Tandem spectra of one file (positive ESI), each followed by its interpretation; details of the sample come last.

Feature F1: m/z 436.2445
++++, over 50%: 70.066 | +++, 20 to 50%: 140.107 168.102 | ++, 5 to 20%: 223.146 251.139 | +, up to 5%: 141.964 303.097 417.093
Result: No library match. Formula candidates: C22H34N3O6+ (69% of fragment height). Fragments with one fitting formula: 70.066 C4H8N+. Commonly read as 70.066 (proline immonium), though other structures fit. Retention 448 s.

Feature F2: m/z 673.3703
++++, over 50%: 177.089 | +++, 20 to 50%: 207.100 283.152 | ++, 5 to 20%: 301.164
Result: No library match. Formula candidates: C39H54NaO8+ (70% of fragment height). Retention 469 s.

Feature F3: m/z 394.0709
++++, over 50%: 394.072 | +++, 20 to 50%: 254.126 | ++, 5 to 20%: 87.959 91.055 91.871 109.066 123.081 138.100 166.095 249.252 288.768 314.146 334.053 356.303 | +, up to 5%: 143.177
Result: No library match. Formula candidates: C11H21N3NaO7S2+ (63% of fragment height). Fragments with one fitting formula: 109.066 C7H9O+, 91.055 C7H7+. Commonly read as 91.055 (benzyl or tropylium), though other structures fit. Retention 482 s.

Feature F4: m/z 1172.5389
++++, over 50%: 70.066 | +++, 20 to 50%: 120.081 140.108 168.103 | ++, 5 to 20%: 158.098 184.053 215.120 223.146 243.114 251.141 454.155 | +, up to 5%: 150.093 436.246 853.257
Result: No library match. Formula: undetermined. Fragments with one fitting formula: 140.108 C8H14NO+, 120.081 C8H10N+, 70.066 C4H8N+. Commonly read as 120.081 (phenylalanine immonium), 70.066 (proline immonium), though other structures fit. Retention 489 s.

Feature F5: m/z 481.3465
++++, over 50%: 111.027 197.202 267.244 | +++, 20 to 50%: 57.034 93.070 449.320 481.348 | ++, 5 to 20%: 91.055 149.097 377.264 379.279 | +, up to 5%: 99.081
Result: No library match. Formula candidates: C27H49N2O3S+ (88% of fragment height). Mass differences fit CH4O to 449.320. Fragments with one fitting formula: 149.097 C10H13O+, 93.070 C7H9+, 91.055 C7H7+, 57.034 C3H5O+. Retention 490 s.

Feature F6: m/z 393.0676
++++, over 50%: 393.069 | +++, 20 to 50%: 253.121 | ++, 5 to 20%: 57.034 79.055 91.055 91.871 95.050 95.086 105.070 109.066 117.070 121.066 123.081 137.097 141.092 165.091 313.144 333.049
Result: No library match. Formula: undetermined. Mass differences fit C2H4O2 to 333.049. Fragments with one fitting formula: 141.092 C8H13O2+, 137.097 C9H13O+, 123.081 C8H11O+, 121.066 C8H9O+, 117.070 C9H9+, 109.066 C7H9O+, 105.070 C8H9+, 95.086 C7H11+, 95.050 C6H7O+, 91.055 C7H7+, 79.055 C6H7+, 57.034 C3H5O+. Commonly read as 91.055 (benzyl or tropylium), though other structures fit. Retention 491 s.

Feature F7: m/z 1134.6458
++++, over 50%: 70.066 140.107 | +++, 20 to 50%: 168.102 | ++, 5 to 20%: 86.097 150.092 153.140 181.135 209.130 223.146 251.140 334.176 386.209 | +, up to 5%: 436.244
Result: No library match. Formula: undetermined. Fragments with one fitting formula: 153.140 C9H17N2+, 150.092 C9H12NO+, 86.097 C5H12N+, 70.066 C4H8N+. Commonly read as 70.066 (proline immonium), though other structures fit. Retention 491 s.

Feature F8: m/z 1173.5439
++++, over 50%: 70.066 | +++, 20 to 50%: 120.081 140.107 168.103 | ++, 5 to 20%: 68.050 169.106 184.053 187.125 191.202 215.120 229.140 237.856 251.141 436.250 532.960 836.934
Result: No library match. Formula: undetermined. Fragments with one fitting formula: 120.081 C8H10N+, 70.066 C4H8N+, 68.050 C4H6N+. Commonly read as 120.081 (phenylalanine immonium), 70.066 (proline immonium), though other structures fit. Retention 492 s.

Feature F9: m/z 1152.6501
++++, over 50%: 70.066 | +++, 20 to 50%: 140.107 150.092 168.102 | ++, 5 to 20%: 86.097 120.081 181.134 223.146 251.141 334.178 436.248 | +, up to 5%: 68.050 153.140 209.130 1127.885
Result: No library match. Formula: undetermined. Fragments with one fitting formula: 120.081 C8H10N+, 86.097 C5H12N+, 70.066 C4H8N+. Commonly read as 70.066 (proline immonium), though other structures fit. Retention 493 s.

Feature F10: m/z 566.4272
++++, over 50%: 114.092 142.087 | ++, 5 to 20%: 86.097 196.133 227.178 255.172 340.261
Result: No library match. Formula: undetermined. Fragments with one fitting formula: 86.097 C5H12N+. Commonly read as 86.097 (leucine or isoleucine immonium), though other structures fit. Retention 494 s.

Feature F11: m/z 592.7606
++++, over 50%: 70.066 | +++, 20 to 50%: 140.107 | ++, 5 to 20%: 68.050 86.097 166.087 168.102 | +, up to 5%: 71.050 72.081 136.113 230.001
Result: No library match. Formula: undetermined. Fragments with one fitting formula: 86.097 C5H12N+, 70.066 C4H8N+, 68.050 C4H6N+. Commonly read as 70.066 (proline immonium), though other structures fit. Retention 495 s.

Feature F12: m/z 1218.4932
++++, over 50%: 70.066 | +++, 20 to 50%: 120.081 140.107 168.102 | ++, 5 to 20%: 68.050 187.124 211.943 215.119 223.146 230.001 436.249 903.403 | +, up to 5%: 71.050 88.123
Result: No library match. Formula: undetermined. Fragments with one fitting formula: 120.081 C8H10N+, 70.066 C4H8N+, 68.050 C4H6N+. Commonly read as 120.081 (phenylalanine immonium), 70.066 (proline immonium), though other structures fit. Retention 503 s.

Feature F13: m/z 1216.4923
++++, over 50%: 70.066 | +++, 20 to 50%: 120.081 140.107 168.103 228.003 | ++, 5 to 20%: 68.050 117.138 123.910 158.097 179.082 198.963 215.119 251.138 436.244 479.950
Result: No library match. Formula: undetermined. Fragments with one fitting formula: 158.097 C11H12N+, 120.081 C8H10N+, 117.138 C6H17N2+, 70.066 C4H8N+, 68.050 C4H6N+. Commonly read as 120.081 (phenylalanine immonium), 70.066 (proline immonium), though other structures fit. Retention 503 s.

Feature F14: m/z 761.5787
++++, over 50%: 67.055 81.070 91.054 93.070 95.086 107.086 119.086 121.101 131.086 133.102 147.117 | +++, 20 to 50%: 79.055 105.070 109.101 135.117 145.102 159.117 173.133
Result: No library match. Formula: undetermined. Fragments with one fitting formula: 173.133 C13H17+, 159.117 C12H15+, 147.117 C11H15+, 145.102 C11H13+, 135.117 C10H15+, 133.102 C10H13+, 131.086 C10H11+, 121.101 C9H13+, 119.086 C9H11+, 109.101 C8H13+, 107.086 C8H11+, 105.070 C8H9+, 95.086 C7H11+, 93.070 C7H9+, 91.054 C7H7+, 81.070 C6H9+, 79.055 C6H7+, 67.055 C5H7+. Commonly read as 91.054 (benzyl or tropylium), though other structures fit. Retention 504 s.

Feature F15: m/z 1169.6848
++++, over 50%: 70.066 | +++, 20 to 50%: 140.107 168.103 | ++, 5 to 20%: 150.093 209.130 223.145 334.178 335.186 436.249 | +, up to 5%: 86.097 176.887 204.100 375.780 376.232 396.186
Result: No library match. Formula: undetermined. Fragments with one fitting formula: 150.093 C9H12NO+, 140.107 C8H14NO+, 70.066 C4H8N+. Commonly read as 70.066 (proline immonium), though other structures fit. Retention 507 s.

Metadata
Organism or sample type: Cyanobacteria
Instrument: Q Exactive
Preparation in this study: Crude extract and SPE fractions of cyanobacterium; C18 Kinetex 100 x 2.1 mm 1.6 um column; Q Exactive positive mode data-dependent MS2 with varying top-N; 5 uL injection.
Sample metadata: method: Q Exactive positive, data-dependent top 4
Study: Cyanobacteria 2286 metabolomics on Q Exactive
Repository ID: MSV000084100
